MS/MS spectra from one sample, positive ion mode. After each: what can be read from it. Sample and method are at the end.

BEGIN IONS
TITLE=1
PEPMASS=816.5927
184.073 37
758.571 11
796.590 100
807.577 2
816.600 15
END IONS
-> Best ion formula, uncertain: C48H83NO7P+. This ion alone may not settle the call. Much of the strong signal is not assigned to this ion. RT = 380 s

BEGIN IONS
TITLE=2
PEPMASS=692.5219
165.088 10
182.115 7
184.074 51
211.098 7
301.141 18
302.142 13
378.410 15 C26H52N+
396.422 11 C26H54NO+
413.269 23 C19H42O7P+
414.269 48
452.410 44 C28H54NO3+
463.375 21
498.338 26
498.414 12 C29H56NO5+
510.454 8
510.477 7
550.425 56 C29H61NO6P+
692.526 100 C37H75NO8P+ (precursor)
END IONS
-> Tentatively the lipid PC 29:0 (C37H74NO8P, [M+H]+). RT = 333 s

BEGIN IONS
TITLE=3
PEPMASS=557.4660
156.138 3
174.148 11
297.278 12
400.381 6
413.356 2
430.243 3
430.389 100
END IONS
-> Ranked ion formulas (unconfirmed): C35H61N2O3+ (score 0.09, explains 83%). RT = 255 s

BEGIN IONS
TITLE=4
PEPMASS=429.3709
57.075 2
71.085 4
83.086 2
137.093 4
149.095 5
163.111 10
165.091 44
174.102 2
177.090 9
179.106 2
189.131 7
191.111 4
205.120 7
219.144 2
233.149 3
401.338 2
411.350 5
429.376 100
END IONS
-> Low-mass fragments fit 71.085 C5H11+. Ranked ion formulas (unconfirmed): C24H49N2O4+ (score 0.43, explains 68%); C29H49O2+ (score 0.22, explains 54%). RT = 378 s

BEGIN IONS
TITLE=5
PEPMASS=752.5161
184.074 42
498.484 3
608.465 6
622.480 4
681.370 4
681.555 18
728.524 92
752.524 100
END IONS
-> Ranked ion formulas (unconfirmed): C40H76NNaO8P+ (score 0.18, explains 87%). RT = 305 s

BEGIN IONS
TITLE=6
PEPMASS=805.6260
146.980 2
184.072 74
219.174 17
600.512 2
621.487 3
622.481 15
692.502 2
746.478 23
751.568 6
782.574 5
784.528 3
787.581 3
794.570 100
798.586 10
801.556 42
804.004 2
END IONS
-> Composition C47H86N2O6P+; not identified further. RT = 359 s

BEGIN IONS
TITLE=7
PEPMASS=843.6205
59.063 6
184.073 14 C5H15NO4P+
756.550 6 C42H79NO8P+ loss of C4H9NO
780.555 100 C44H79NO8P+ loss of C2H9NO
792.557 2
794.564 3
800.585 2
838.611 15
END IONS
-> Best ion formula, uncertain: C46H88N2O9P+. RT = 342 s

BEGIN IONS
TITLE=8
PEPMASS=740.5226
313.274 10 C19H37O3+
579.536 39 C37H71O4+
599.504 100 C39H67O4+
740.525 87 C41H75NO8P+ (precursor)
END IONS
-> Best ion formula, uncertain: C41H75NO8P+. Likely class: Glycerophospholipids. RT = 381 s

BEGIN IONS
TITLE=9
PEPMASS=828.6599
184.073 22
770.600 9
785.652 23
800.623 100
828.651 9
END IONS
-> Neutral losses: C2H4 to 800.623, HNCO to 785.652. RT = 428 s

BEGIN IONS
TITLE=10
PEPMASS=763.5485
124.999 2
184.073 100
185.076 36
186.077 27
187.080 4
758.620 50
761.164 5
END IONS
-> Best ion formula, uncertain: C44H77NO7P+. The selected precursor is its M+1 isotope peak. RT = 397 s

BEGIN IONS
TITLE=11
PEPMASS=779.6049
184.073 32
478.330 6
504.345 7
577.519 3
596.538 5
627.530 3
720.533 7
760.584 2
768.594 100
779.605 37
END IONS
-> Best ion formula, uncertain: C45H84N2O6P+. Much of the strong signal is not assigned to this ion. RT = 395 s

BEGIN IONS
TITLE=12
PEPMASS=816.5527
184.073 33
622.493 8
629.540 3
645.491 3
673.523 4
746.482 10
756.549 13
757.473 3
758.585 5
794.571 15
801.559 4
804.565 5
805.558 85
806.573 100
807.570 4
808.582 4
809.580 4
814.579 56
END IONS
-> Composition C45H80NNaO8P+; not identified further. This ion alone may not settle the call. Much of the strong signal is not assigned to this ion. RT = 360 s

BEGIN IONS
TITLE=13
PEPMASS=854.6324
184.073 39 C5H15NO4P+
836.621 100 C48H87NO8P+ loss of H2O
854.632 15 C48H89NO9P+ (precursor)
END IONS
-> Tentatively the lipid PC 40:4;O (C48H88NO9P, [M+H]+). RT = 408 s

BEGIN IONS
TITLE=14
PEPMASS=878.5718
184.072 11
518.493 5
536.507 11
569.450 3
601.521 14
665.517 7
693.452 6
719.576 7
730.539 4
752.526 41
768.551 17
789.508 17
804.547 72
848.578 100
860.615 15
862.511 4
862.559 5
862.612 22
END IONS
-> Best ion formula, uncertain: C52H81NO8P+. A better scan would help confirm this. RT = 334 s

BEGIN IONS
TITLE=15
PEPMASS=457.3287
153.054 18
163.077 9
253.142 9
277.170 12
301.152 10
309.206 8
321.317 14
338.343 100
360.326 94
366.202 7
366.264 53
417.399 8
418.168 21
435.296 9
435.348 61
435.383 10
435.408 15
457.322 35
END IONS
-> Neutral losses: C3H9NO2 to 366.264. RT = 270 s

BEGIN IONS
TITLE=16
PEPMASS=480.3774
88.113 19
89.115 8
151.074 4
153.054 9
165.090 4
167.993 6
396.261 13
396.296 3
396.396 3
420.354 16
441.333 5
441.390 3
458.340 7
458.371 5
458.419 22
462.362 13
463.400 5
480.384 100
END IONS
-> Neutral losses: H2O to 462.362, C2H4O2 to 420.354. Low-mass fragments fit 88.113 C5H14N+. RT = 248 s

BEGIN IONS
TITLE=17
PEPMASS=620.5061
184.073 3
429.377 11
445.374 5
485.434 2
557.398 7
594.485 100 C32H69NO6P+ loss of C2H2
616.186 4
616.470 17
620.504 26 C34H71NO6P+ (precursor)
END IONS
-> Likely the lipid LPC O-26:1 (C34H70NO6P, [M+H]+). RT = 328 s

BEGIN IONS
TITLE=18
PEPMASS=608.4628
104.109 2
184.072 19 C5H15NO4P+
340.316 2
340.357 100 C22H46NO+
590.456 6 C32H65NO6P+ loss of H2O
608.466 92 C32H67NO7P+ (precursor)
END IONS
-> Tentatively the lipid LPC 24:0 (C32H66NO7P, [M+H]+). A better scan would help confirm this. RT = 304 s

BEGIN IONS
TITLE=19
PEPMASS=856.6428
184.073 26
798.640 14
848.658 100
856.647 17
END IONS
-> Best ion formula, uncertain: C48H91NO9P+. Much of the strong signal is not assigned to this ion. RT = 439 s

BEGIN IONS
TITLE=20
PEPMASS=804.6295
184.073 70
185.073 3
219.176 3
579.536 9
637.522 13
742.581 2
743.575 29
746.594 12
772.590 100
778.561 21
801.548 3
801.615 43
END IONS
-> Best ion formula, uncertain: C48H87NO6P+. This ion alone may not settle the call. RT = 392 s

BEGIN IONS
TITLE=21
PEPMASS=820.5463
184.072 14
391.285 12 C24H39O4+
637.483 3
695.515 2
761.478 5
780.557 100 C44H79NO8P+ loss of HNaO
796.550 6
798.565 62
820.546 45 C44H80NNaO9P+ (precursor)
END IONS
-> Likely the lipid PC 36:4;O (C44H80NO9P, [M+Na]+). This ion alone may not settle the call. RT = 269 s

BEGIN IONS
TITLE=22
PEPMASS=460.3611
71.088 2
123.116 5 C9H15+
133.059 3
159.064 70 C7H11O4+
383.314 100 C23H43O4+ loss of C2H7NO2
443.403 10
END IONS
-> Best ion formula, uncertain: C25H50NO6+. RT = 280 s

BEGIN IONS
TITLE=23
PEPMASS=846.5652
184.073 21 C5H15NO4P+
675.547 100 C42H76O4P+
733.598 13
846.566 14 C48H81NO9P+ (precursor)
END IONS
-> Best ion formula, uncertain: C48H81NO9P+. RT = 303 s

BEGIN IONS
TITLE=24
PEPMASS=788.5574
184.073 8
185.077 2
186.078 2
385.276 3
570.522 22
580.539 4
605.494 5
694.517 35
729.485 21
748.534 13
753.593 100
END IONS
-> Best ion formula, uncertain: C44H80NNaO7P+. This ion alone may not settle the call. RT = 390 s

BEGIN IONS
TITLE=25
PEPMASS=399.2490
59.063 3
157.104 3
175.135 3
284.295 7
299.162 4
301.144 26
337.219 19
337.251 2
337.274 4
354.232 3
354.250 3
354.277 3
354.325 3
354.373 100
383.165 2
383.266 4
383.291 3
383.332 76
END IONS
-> Best ion formula, uncertain: C18H40O7P+. A better scan would help confirm this. Much of the strong signal is not assigned to this ion. RT = 301 s

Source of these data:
Run type: pooled QC
Method: QTOF positive mode
Study: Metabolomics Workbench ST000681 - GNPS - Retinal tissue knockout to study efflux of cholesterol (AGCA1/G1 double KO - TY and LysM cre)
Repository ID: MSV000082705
